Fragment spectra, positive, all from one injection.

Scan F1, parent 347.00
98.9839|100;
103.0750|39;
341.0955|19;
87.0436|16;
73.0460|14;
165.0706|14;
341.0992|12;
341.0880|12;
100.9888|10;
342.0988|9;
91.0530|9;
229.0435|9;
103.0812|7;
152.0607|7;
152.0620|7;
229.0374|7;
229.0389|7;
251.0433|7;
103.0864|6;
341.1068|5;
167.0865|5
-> Likely inorganic or metal-containing ion. This scan alone may not settle the call. (p = 0.78). It comes off at 1.1 min.

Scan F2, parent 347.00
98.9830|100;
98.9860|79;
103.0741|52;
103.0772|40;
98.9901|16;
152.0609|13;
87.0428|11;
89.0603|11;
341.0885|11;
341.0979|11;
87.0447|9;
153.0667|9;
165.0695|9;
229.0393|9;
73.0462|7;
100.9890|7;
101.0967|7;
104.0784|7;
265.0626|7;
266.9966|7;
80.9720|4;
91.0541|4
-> Likely inorganic or metal-containing ion. This scan alone may not settle the call. (p = 0.78). It comes off at 1.1 min.

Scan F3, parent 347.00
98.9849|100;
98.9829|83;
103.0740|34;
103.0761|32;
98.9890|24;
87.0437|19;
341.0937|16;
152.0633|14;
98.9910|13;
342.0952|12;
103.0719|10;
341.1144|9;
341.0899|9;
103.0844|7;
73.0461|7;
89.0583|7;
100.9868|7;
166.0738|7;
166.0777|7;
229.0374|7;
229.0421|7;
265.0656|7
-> Likely inorganic or metal-containing ion. This scan alone may not settle the call. (p = 0.78). It comes off at 1.1 min.

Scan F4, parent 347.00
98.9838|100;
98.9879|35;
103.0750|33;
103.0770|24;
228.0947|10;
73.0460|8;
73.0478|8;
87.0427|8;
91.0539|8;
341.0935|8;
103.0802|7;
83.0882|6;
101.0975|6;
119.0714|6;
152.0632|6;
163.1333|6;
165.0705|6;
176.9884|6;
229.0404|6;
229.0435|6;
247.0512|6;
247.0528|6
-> Likely inorganic or metal-containing ion. This scan alone may not settle the call. (p = 0.78). It comes off at 1.1 min.

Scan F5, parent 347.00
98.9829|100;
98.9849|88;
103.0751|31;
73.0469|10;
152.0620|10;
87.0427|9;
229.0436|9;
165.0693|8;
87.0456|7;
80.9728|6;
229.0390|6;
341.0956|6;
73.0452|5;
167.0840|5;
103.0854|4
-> Likely inorganic or metal-containing ion. This scan alone may not settle the call. (p = 0.78). It comes off at 1.1 min.

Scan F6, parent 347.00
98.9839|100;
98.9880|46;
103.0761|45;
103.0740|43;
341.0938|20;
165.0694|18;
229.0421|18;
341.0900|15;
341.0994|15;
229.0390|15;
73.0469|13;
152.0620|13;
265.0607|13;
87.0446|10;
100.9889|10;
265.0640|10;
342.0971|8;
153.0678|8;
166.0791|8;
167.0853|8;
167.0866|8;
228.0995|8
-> Likely inorganic or metal-containing ion. This scan alone may not settle the call. (p = 0.78). It comes off at 1.1 min.

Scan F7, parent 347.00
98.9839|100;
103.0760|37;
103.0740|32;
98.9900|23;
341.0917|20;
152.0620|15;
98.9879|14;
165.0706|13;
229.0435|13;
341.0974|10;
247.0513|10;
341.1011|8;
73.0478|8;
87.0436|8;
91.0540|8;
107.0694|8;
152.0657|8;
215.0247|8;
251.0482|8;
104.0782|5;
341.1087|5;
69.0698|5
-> Likely inorganic or metal-containing ion. This scan alone may not settle the call. (p = 0.78). It comes off at 1.1 min.

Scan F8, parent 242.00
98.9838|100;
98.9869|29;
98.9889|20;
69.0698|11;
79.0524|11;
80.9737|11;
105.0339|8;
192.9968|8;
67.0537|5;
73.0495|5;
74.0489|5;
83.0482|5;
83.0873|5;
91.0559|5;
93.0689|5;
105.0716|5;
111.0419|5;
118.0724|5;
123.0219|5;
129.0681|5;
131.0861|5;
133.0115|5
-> Likely inorganic or metal-containing ion. This scan alone may not settle the call. (p = 0.78). It comes off at 1.1 min.

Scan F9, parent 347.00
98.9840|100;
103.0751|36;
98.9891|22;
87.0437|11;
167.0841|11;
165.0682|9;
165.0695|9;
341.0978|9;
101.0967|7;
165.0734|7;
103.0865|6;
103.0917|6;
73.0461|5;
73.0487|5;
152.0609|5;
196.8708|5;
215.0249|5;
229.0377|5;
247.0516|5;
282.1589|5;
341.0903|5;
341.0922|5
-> Likely inorganic or metal-containing ion. This scan alone may not settle the call. (p = 0.78). It comes off at 1.1 min.

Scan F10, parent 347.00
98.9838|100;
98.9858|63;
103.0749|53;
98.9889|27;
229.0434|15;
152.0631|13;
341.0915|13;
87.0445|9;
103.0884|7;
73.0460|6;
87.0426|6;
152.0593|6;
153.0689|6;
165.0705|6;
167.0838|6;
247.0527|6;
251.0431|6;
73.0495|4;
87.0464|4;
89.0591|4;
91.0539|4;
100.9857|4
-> Likely inorganic or metal-containing ion. This scan alone may not settle the call. (p = 0.78). It comes off at 1.1 min.

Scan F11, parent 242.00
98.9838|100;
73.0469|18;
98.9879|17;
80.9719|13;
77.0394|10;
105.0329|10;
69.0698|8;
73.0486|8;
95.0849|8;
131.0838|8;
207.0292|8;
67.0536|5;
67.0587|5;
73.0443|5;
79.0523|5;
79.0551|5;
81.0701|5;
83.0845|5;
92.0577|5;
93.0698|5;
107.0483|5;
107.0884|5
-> Likely inorganic or metal-containing ion. This scan alone may not settle the call. (p = 0.78). It comes off at 1.0 min.

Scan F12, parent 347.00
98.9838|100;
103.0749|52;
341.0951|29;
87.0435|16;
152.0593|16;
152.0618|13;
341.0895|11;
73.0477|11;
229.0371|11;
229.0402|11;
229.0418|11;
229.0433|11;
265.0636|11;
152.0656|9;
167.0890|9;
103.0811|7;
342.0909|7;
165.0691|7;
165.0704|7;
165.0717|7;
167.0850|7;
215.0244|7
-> Likely inorganic or metal-containing ion. This scan alone may not settle the call. (p = 0.78). It comes off at 1.0 min.

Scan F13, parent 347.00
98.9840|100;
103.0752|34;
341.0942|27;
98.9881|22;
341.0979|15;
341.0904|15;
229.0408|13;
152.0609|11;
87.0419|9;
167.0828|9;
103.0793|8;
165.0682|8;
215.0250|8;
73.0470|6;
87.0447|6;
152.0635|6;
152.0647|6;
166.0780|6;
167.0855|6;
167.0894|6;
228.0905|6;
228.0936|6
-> Likely inorganic or metal-containing ion. This scan alone may not settle the call. (p = 0.78). It comes off at 1.1 min.

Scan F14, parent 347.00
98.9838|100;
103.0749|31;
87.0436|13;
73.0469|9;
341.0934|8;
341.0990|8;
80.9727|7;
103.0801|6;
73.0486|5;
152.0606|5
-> Likely inorganic or metal-containing ion. This scan alone may not settle the call. (p = 0.78). It comes off at 1.1 min.

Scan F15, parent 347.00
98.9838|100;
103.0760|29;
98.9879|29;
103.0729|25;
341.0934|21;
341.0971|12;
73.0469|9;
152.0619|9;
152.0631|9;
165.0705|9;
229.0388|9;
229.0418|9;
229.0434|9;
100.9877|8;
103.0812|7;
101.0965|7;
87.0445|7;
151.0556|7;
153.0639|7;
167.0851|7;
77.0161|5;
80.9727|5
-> Likely inorganic or metal-containing ion. This scan alone may not settle the call. (p = 0.78). It comes off at 1.1 min.

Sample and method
Run type: blank
Method: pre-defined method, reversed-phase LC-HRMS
Keywords: Network
